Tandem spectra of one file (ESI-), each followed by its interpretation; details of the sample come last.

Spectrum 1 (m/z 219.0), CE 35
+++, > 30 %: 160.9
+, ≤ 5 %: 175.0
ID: Ion formula C8H5Cl2O3-; adduct and structure open. This scan alone may not settle the call. Retention time: 39.4 min.

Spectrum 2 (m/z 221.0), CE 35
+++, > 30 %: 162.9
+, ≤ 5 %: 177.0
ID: Ion formula probably C8H5Cl2O3-. The selected precursor is its M+2 isotope peak. Retention time: 39.4 min.

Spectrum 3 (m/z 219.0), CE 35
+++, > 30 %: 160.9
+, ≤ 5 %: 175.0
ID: Ion formula probably C8H5Cl2O3-. Retention time: 39.4 min.

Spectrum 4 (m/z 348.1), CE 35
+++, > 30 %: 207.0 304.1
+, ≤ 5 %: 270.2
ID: Ion formula probably C16H18N3O4S-. This scan alone may not settle the call. Retention time: 39.4 min.

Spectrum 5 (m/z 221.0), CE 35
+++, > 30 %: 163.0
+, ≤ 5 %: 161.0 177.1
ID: Ion formula C8H5Cl2O3-; adduct and structure open. The selected precursor is its M+2 isotope peak. Retention time: 39.4 min.

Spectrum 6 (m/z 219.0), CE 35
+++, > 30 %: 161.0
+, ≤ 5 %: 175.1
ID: Ion formula C8H5Cl2O3-; adduct and structure open. This scan alone may not settle the call. Retention time: 39.5 min.

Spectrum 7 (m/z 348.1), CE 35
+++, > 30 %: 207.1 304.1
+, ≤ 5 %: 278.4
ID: [M-H]- of C16H19N3O4S; a weak lead is Ampicillin, CC1(C)SC2C(NC(=O)C(N)c3ccccc3)C(=O)N2C1C(=O)O or something close to it. This scan alone may not settle the call. (p = 0.56). Retention time: 39.5 min.
Ranked candidates for C16H19N3O4S [M-H]-: Ampicillin, CC1(C)SC2C(NC(=O)C(N)c3ccccc3)C(=O)N2C1C(=O)O (0.56); CC1(C)SC2CN(NC(=O)Cc3ccccc3)C(=O)N2C1C(=O)O (0.06); Penicillin T, CC1(C)SC2C(NC(=O)Cc3ccc(N)cc3)C(=O)N2C1C(=O)O (0.06); cephradine, CC1=C(C(=O)O)N2C(=O)C(NC(=O)C(N)C3=CCC=CC3)C2SC1 (0.04); not listed (0.28)

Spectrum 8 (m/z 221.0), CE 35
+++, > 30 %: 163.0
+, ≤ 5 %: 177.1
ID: Ion formula probably C8H5Cl2O3-. The selected precursor is its M+2 isotope peak. Retention time: 39.5 min.

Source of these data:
Listed for the study as a whole: Jatropha curcas, blank sample
Mass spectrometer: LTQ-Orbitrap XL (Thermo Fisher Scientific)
Sample: dev stage: stage 1 (female flower-buds); isolate: KDRI2022_SE15_JC0001; tissue: fruit; organism: Jatropha curcas
Data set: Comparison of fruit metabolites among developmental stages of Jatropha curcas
